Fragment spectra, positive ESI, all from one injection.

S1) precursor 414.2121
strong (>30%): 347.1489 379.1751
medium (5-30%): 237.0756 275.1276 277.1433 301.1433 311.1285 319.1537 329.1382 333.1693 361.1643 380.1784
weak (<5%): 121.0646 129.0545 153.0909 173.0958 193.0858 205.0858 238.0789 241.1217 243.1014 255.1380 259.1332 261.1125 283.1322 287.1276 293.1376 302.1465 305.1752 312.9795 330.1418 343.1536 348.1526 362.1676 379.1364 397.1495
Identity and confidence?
Precursor loses H2O + NH3 to 379.1751. C20H32NO8+; most likely C20H28O8 as [M+NH4]+. No structure assigned. (p = 0.80). It comes off at 121 s.

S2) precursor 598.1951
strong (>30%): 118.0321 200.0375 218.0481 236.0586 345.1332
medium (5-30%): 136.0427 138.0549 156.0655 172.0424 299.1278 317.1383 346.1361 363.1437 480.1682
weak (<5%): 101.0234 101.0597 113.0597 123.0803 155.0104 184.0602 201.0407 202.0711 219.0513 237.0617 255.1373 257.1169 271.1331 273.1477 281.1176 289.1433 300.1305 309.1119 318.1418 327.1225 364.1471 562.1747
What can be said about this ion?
Ranked ion formulas (unconfirmed): C27H36NO12S+, score 0.12. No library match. It comes off at 270 s.

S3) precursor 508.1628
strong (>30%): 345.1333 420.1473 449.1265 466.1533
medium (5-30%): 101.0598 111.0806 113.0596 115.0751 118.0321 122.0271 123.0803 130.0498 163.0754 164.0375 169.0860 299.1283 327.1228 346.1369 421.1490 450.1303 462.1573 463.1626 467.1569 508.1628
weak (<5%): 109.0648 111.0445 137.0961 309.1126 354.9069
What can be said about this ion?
Precursor loses C2H2O to 466.1533, CH2O2 to 462.1573. Low-mass fragments fit 130.0498 C5H8NO3+, 111.0806 C7H11O+, 101.0598 C5H9O2+. No confident formula. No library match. It comes off at 262 s.

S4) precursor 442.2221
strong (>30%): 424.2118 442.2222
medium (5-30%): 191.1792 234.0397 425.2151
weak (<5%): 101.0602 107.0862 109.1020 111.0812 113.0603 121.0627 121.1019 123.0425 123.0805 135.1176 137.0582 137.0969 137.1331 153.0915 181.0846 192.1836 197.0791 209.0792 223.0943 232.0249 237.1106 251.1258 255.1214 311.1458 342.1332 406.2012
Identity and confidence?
Precursor loses H2O to 424.2118. C25H32NO6+; most likely C25H31NO6 as [M+H]+. No structure assigned. (p = 0.74). It comes off at 425 s.

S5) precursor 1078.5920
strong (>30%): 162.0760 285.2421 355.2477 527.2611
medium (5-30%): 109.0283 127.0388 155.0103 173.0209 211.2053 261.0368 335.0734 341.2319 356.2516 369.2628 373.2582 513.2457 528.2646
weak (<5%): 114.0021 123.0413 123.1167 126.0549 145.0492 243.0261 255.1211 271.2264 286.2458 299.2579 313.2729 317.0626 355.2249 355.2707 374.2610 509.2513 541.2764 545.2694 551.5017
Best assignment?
Ion formula probably C49H93NO22P+. (p = 0.58). It comes off at 499 s.
Candidates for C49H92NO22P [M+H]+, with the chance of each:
CCCCCCCCCCCCC=COC(COC(=O)CCCCCCCCCCCCC)COP(=O)(O)OC1(OC2OC(CO)C(O)C(O)C2N)C(O)C(O)C(O)C(O)C1OC1OC(CO)C(O)C(O)C1O, p=0.38
something else, p=0.62

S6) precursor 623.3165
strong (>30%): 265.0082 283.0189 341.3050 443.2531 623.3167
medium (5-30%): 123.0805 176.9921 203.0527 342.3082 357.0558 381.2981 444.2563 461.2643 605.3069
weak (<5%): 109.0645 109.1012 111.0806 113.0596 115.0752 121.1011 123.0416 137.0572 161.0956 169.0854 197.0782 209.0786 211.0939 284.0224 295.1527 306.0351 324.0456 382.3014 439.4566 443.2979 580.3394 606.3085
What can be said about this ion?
Precursor loses C6H10O5 to 461.2643, C6H12O6 to 443.2531. Probably LPI 18:0, C27H53O12P, as [M+Na]+. (p = 0.72). It comes off at 470 s.

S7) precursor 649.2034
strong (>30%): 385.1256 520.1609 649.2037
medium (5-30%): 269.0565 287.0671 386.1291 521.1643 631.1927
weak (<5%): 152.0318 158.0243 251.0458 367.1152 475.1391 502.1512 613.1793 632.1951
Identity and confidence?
Precursor loses H2O to 631.1927, C5H7NO3 to 520.1609. Ranked ion formulas (unconfirmed): C33H33N2O12+, score 0.40. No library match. It comes off at 231 s.

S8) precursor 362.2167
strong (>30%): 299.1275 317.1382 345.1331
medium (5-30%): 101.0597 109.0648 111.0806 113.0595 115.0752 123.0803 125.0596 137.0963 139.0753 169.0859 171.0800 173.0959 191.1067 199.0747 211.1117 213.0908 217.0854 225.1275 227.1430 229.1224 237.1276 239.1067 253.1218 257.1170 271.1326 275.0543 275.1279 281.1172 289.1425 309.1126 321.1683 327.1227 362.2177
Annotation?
Low-mass fragments fit 137.0963 C9H13O+, 111.0806 C7H11O+. No confident formula. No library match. It comes off at 273 s.

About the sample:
Organism or sample type: Streptomyces sp.
Mass spectrometer: Q Exactive
Extract: methanol
Time: 14 days
Method: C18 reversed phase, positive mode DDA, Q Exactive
Medium: ISP-2 agar
Material: culture extract
Data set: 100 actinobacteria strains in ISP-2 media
